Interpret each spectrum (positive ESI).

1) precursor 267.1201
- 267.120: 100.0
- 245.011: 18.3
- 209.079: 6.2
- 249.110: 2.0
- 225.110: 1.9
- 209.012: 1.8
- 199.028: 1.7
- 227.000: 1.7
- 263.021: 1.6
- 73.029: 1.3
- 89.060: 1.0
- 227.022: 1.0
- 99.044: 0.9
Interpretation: Tentative composition C12H20NaO5+. A better scan would help confirm this. It comes off at 85 s.

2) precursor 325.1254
- 325.125: 100.0 "C14H22NaO7+ (precursor)"
- 87.044: 11.2 "C4H7O2+"
- 85.065: 3.9 "C5H9O+"
- 167.070: 2.5 "C9H11O3+ loss of C5H11NaO4"
- 99.044: 2.5 "C5H7O2+"
- 95.049: 2.3 "C6H7O+"
- 128.871: 2.2
- 149.096: 2.0 "C10H13O+ loss of C4H9NaO6"
- 97.065: 2.0 "C6H9O+"
- 310.718: 2.0
- 216.923: 1.9
- 256.047: 1.9
- 97.028: 1.8 "C5H5O2+"
- 83.085: 1.8 "C6H11+"
- 127.040: 1.6 "C6H7O3+ loss of C8H15NaO4"
Interpretation: Tentative composition C14H22NaO7+. A better scan would help confirm this. (p = 0.80). It comes off at 85 s.
Candidates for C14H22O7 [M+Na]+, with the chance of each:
- 11% CCC(CC(O)C(O)C(O)C1CC=CC(=O)O1)OC(C)=O
- 3% CC(=O)OC1C2OC(C)(C)OC2COC2OC(C)(C)OC21
- 86% none of these

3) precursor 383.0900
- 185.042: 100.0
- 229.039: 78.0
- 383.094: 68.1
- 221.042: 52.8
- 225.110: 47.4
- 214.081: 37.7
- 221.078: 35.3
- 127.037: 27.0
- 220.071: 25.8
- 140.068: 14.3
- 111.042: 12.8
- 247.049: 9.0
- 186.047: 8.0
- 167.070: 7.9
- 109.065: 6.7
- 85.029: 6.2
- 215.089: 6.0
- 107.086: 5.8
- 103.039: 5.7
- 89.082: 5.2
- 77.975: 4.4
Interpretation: Fragments with one fitting formula: 109.065 C7H9O+, 107.086 C8H11+, 103.039 C4H7O3+, 85.029 C4H5O2+. It comes off at 85 s.

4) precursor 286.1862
- 87.044: 100.0 "C4H7O2+ loss of C7H21NO5"
- 219.123: 21.1 "C10H19O5+ loss of CH9NO2"
- 131.070: 16.1 "C6H11O3+ loss of C5H17NO4"
- 237.133: 5.9 "C10H21O6+ loss of CH7NO"
- 88.047: 4.9
Interpretation: Tentative composition C11H28NO7+. A better scan would help confirm this. (p = 0.69). It comes off at 86 s.
Candidates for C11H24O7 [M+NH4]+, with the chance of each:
- 10% COC(O)COCCOCCOCCOCCO
- 90% none of these

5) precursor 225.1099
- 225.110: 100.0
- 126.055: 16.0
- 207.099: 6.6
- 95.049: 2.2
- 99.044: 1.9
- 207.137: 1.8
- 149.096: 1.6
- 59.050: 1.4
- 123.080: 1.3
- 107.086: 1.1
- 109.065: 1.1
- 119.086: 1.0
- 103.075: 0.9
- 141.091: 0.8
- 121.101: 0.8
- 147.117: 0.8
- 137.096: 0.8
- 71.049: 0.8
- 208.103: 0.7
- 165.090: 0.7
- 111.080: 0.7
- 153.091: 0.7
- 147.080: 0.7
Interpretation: Tentative composition C10H18NaO4+. A better scan would help confirm this. It comes off at 86 s.

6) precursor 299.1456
- 299.146: 100.0 "C13H24NaO6+ (precursor)"
- 87.044: 34.2 "C4H7O2+"
- 281.135: 10.3 "C13H22NaO5+ loss of H2O"
- 175.096: 5.0 "C8H15O4+ loss of C5H9NaO2"
- 89.060: 4.4 "C4H9O2+"
- 251.126: 3.6 "C12H20NaO4+ loss of CH4O2"
- 131.070: 3.4 "C6H11O3+ loss of C7H13NaO3"
- 179.070: 2.8 "C10H11O3+ loss of C3H13NaO3"
- 99.044: 2.6 "C5H7O2+"
- 219.123: 2.6 "C10H19O5+ loss of C3H5NaO"
- 103.039: 2.4 "C4H7O3+ loss of C9H17NaO3"
- 95.049: 2.3 "C6H7O+"
- 133.086: 2.3 "C6H13O3+ loss of C7H11NaO3"
- 88.047: 2.0
- 282.138: 2.0
- 59.050: 1.7 "C3H7O+"
Interpretation: Ion C13H24NaO6+, likely [M+Na]+ of C13H24O6; structure open. A better scan would help confirm this. (p = 0.82). It comes off at 87 s.

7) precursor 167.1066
- 84.960: 100.0
- 109.065: 51.2 "C7H9O+ loss of C3H6O"
- 107.085: 37.8 "C8H11+ loss of C2H4O2"
- 167.107: 26.9 "C10H15O2+ (precursor)"
- 85.065: 25.0 "C5H9O+ loss of C5H6O"
- 123.080: 18.6
- 102.970: 18.2
- 149.096: 17.8 "C10H13O+ loss of H2O"
- 125.096: 17.2 "C8H13O+ loss of C2H2O"
- 81.070: 16.4 "C6H9+ loss of C4H6O2"
- 121.101: 16.4 "C9H13+ loss of CH2O2"
- 131.085: 14.5 "C10H11+ loss of 2 H2O"
- 105.034: 12.0 "C7H5O+ loss of C3H10O"
- 93.070: 11.6 "C7H9+ loss of C3H6O2"
- 79.054: 10.9 "C6H7+ loss of C4H8O2"
- 95.086: 10.2 "C7H11+ loss of C3H4O2"
- 124.084: 7.8
- 91.054: 7.1 "C7H7+ loss of C3H8O2"
- 97.101: 7.0 "C7H13+ loss of C3H2O2"
- 143.997: 6.5
- 120.981: 6.4
- 97.065: 4.4 "C6H9O+ loss of C4H6O"
- 110.068: 4.2
- 105.070: 4.0 "C8H9+ loss of C2H6O2"
- 71.049: 4.0 "C4H7O+ loss of C6H8O"
Interpretation: Ion C10H15O2+, likely [M+H]+ of C10H14O2; structure open. (p = 0.83). It comes off at 87 s.

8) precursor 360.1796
- 163.075: 100.0 "C10H11O2+ loss of C10H15NO3"
- 105.033: 41.2 "C7H5O+ benzoyl"
- 87.044: 17.8 "C4H7O2+"
- 139.039: 17.7 "C7H7O3+"
- 102.091: 15.5
- 199.061: 15.0 "C9H11O5+ loss of C11H15N"
- 181.050: 12.2 "C9H9O4+ loss of C11H17NO"
- 123.044: 10.7 "C7H7O2+"
- 155.070: 10.5 "C8H11O3+"
- 149.060: 6.3 "C9H9O2+"
- 164.079: 6.3
- 140.047: 6.2
- 95.049: 4.7 "C6H7O+"
- 137.059: 4.3 "C8H9O2+"
- 295.102: 4.1
Interpretation: Likely Di(propylene glycol) dibenzoate, CC(COCC(C)OC(=O)c1ccccc1)OC(=O)c1ccccc1 (C20H22O5, [M+NH4]+). (p = 0.76). It comes off at 88 s.
Candidates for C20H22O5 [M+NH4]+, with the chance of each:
- 76% Di(propylene glycol) dibenzoate, CC(COCC(C)OC(=O)c1ccccc1)OC(=O)c1ccccc1
- 5% 2-(2-benzoyloxypropoxy)propyl benzoate, CC(COC(=O)c1ccccc1)OCC(C)OC(=O)c1ccccc1
- 3% 3-(3-benzoyloxypropoxy)propyl benzoate, O=C(OCCCOCCCOC(=O)c1ccccc1)c1ccccc1
- 16% none of these

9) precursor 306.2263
- 153.091: 100.0 "C9H13O2+ loss of C6H19NO3"
- 95.049: 61.8 "C6H7O+"
- 225.149: 54.8 "C13H21O3+ loss of C2H11NO2"
- 99.044: 32.4 "C5H7O2+"
- 207.138: 28.0 "C13H19O2+ loss of C2H13NO3"
- 127.039: 27.3 "C6H7O3+ loss of C9H25NO2"
- 85.028: 22.1 "C4H5O2+"
- 103.039: 21.9 "C4H7O3+"
- 243.159: 19.4 "C13H23O4+ loss of C2H9NO"
- 109.065: 18.1 "C7H9O+ loss of C8H23NO4"
- 273.094: 17.7
- 149.096: 17.4 "C10H13O+ loss of C5H19NO4"
- 171.102: 15.9
- 83.049: 14.0 "C5H7O+"
- 123.044: 12.9 "C7H7O2+ loss of C8H25NO3"
- 253.143: 11.7
- 97.029: 11.3 "C5H5O2+"
- 123.080: 10.5
- 235.133: 7.1
- 139.039: 7.0 "C7H7O3+ loss of C8H25NO2"
- 226.151: 6.6
- 125.096: 6.4 "C8H13O+ loss of C7H19NO4"
- 167.106: 6.3 "C10H15O2+ loss of C5H17NO3"
- 69.034: 6.1 "C4H5O+"
- 127.076: 5.2 "C7H11O2+ loss of C8H21NO3"
- 141.091: 5.2 "C8H13O2+ loss of C7H19NO3"
- 154.094: 5.1
- 261.168: 5.1 "C13H25O5+ loss of C2H7N"
Interpretation: Tentative composition C15H32NO5+. (p = 0.69). It comes off at 89 s.

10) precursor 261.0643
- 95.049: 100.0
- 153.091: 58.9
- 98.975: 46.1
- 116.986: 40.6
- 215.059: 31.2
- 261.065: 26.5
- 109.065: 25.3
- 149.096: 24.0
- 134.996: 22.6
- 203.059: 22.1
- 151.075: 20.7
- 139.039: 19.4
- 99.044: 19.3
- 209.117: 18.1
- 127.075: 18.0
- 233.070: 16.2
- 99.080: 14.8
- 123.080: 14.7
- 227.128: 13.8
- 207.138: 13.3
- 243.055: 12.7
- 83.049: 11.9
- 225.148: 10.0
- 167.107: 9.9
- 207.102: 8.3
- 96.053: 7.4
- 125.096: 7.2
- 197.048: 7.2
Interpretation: Reads as calcium adduct ion (CaC9H17O6+). (p = 0.55). It comes off at 89 s.

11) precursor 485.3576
- 102.091: 100.0 "C5H12NO+"
- 485.358: 38.7 "C26H49N2O6+ (precursor)"
- 283.151: 16.2
- 225.110: 10.3
- 123.117: 9.1 "C9H15+"
- 302.196: 8.4 "C15H28NO5+ loss of C11H21NO"
- 128.107: 5.1 "C7H14NO+"
- 184.169: 4.7 "C11H22NO+"
- 103.095: 4.6
- 284.154: 4.1
- 84.081: 4.0 "C5H10N+"
Interpretation: [M+H]+ of C26H48N2O6; a weak lead is CC1(C)CC(OC(=O)CCC(=O)OC2CC(C)(C)N(CCO)C(C)(C)C2)CC(C)(C)N1CCO or something close to it. (p = 0.52). It comes off at 89 s.
Candidates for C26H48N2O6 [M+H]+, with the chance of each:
- 39% CC1(C)CC(OC(=O)CCC(=O)OC2CC(C)(C)N(CCO)C(C)(C)C2)CC(C)(C)N1CCO
- 6% CCON1C(C)(C)CC(OC(=O)CCC(=O)OC2CC(C)(C)N(OCC)C(C)(C)C2)CC1(C)C
- 55% none of these

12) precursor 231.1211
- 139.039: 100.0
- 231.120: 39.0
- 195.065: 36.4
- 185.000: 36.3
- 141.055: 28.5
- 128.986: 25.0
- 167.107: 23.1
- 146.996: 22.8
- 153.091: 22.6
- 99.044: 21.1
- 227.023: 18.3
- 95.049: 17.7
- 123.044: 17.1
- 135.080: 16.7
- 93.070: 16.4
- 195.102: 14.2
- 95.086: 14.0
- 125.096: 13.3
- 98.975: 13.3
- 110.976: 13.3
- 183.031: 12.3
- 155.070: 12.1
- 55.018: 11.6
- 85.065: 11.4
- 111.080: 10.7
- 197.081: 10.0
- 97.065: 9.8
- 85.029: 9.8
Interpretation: Tentative composition C11H19O5+. Another ion of the same compound would help confirm this. It comes off at 90 s.

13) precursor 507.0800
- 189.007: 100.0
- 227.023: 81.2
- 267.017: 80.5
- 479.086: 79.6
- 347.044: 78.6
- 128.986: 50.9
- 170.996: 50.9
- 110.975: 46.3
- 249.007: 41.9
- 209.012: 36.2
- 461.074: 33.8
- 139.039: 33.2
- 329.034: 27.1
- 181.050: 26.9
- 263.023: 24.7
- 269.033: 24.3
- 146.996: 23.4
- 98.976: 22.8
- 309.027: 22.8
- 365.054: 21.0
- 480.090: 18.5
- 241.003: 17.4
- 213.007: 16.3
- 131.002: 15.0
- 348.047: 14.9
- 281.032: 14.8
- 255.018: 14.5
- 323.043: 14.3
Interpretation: Reads as metal adduct ion. (p = 0.75). It comes off at 90 s.

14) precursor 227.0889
- 227.090: 100.0 "C9H16NaO5+ (precursor)"
- 183.101: 18.6
- 109.065: 14.9 "C7H9O+ loss of C2H7NaO4"
- 151.075: 12.7 "C9H11O2+ loss of H5NaO3"
- 165.091: 12.5
- 125.059: 9.5 "C7H9O2+ loss of C2H7NaO3"
- 123.080: 8.6
- 99.044: 8.3 "C5H7O2+ loss of C4H9NaO3"
- 126.055: 8.1
- 149.096: 7.5
- 95.049: 7.2 "C6H7O+ loss of C3H9NaO4"
- 93.070: 7.0 "C7H9+ loss of C2H7NaO5"
- 109.101: 6.9 "C8H13+ loss of CH3NaO5"
- 208.102: 6.9
- 167.070: 6.9 "C9H11O3+ loss of H5NaO2"
- 149.060: 6.6 "C9H9O2+ loss of H7NaO3"
- 127.075: 6.5 "C7H11O2+ loss of C2H5NaO3"
- 193.086: 6.0
- 71.049: 5.6 "C4H7O+ loss of C5H9NaO4"
- 209.080: 5.6
- 81.070: 5.5 "C6H9+ loss of C3H7NaO5"
- 167.107: 5.3
- 121.065: 5.1 "C8H9O+ loss of CH7NaO4"
- 163.111: 5.1
- 181.122: 5.0
- 95.085: 4.8 "C7H11+ loss of C2H5NaO5"
- 137.096: 4.8
- 119.085: 4.6 "C9H11+ loss of H5NaO5"
Interpretation: Ion C9H16NaO5+, likely [M+Na]+ of C9H16O5; structure open. Another ion of the same compound would help confirm this. (p = 0.92). It comes off at 91 s.

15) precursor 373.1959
- 211.144: 100.0 "C11H19N2O2+ loss of C6H10O5"
- 193.134: 18.8 "C11H17N2O+ loss of C6H12O6"
- 212.148: 12.5
Interpretation: Tentative composition C17H29N2O7+. (p = 0.61). It comes off at 91 s.

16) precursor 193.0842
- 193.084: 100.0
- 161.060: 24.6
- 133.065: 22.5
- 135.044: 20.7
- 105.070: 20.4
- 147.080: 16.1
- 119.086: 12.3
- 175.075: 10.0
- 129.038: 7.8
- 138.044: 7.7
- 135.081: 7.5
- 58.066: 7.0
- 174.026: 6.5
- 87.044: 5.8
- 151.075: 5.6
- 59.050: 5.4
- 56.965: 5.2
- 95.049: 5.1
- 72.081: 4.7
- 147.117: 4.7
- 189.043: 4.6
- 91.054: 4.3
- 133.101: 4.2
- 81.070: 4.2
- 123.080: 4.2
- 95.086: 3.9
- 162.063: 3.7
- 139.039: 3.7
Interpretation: Tentative composition C9H14NaO3+. This spectrum alone may not be enough to confirm it. It comes off at 92 s.

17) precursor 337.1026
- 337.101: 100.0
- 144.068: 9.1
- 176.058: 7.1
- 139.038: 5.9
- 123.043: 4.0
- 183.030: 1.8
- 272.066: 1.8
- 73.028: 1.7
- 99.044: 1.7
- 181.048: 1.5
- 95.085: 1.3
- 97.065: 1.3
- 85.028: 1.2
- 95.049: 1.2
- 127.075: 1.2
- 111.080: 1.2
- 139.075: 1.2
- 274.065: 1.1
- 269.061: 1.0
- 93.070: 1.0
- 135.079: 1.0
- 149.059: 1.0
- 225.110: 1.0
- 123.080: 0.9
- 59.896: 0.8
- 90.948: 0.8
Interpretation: Candidate ion formulas, none certain: C15H17N2O7+ 0.66. If right, neutral C15H16N2O7, [M+H]+. If C15H17N2O7+: peaks explained: 183.030 C8H7O5+, 149.059 C9H9O2+, 139.075 C8H11O2+, 139.038 C7H7O3+, 127.075 C7H11O2+, 123.043 C7H7O2+, 111.080 C7H11O+, 99.044 C5H7O2+, 97.065 C6H9O+, 95.085 C7H11+, 95.049 C6H7O+, 93.070 C7H9+, 85.028 C4H5O2+, 73.028 C3H5O2+. It comes off at 93 s.

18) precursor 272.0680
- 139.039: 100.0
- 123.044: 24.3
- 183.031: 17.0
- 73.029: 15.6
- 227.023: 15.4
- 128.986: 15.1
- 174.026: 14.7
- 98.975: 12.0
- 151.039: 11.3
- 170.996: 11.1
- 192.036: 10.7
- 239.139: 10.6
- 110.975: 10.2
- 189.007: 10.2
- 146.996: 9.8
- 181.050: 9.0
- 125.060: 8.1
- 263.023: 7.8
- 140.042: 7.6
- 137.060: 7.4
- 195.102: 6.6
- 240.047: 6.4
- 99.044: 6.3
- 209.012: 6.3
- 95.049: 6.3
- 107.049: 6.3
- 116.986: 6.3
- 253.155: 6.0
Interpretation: Fragments with one fitting formula: 99.044 C5H7O2+, 73.029 C3H5O2+. It comes off at 93 s.

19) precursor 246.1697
- 183.102: 100.0 "C10H15O3+ loss of C2H9NO"
- 165.091: 55.7 "C10H13O2+ loss of C2H11NO2"
- 199.112: 41.9
- 123.080: 31.3
- 95.049: 24.5 "C6H7O+ loss of C6H17NO3"
- 83.049: 22.6 "C5H7O+ loss of C7H17NO3"
- 201.127: 22.4
- 119.085: 22.2 "C9H11+ loss of C3H13NO4"
- 189.091: 20.8
- 217.123: 20.7
- 145.101: 19.3 "C11H13+ loss of CH11NO4"
- 211.095: 18.1
- 229.125: 17.2
- 161.096: 17.1 "C11H13O+ loss of CH11NO3"
- 147.081: 16.9 "C10H11O+ loss of C2H13NO3"
- 109.065: 16.7 "C7H9O+ loss of C5H15NO3"
- 105.070: 15.4 "C8H9+ loss of C4H15NO4"
- 193.086: 14.9
- 125.060: 14.9 "C7H9O2+ loss of C5H15NO2"
- 173.133: 14.3
- 159.081: 13.8
- 107.086: 13.7 "C8H11+ loss of C4H13NO4"
- 187.112: 13.5
- 151.076: 13.4 "C9H11O2+ loss of C3H13NO2"
- 159.117: 13.3
- 95.086: 12.9 "C7H11+ loss of C5H13NO4"
- 131.086: 12.5 "C10H11+ loss of C2H13NO4"
- 124.087: 12.5
Interpretation: Tentative composition C12H24NO4+. (p = 0.61). It comes off at 94 s.

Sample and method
Organism or sample type: Homo sapiens
Acquired on: Q Exactive
Study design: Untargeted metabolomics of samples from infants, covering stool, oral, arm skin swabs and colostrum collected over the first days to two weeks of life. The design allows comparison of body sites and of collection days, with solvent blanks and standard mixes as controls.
Sample: time: day 4; material: arm skin swab; extract: ethanol-water (9:1); method: C18 reverse phase, positive ESI, Q Exactive
Tags: SEED, untargeted metabolomics, fecal
Accession: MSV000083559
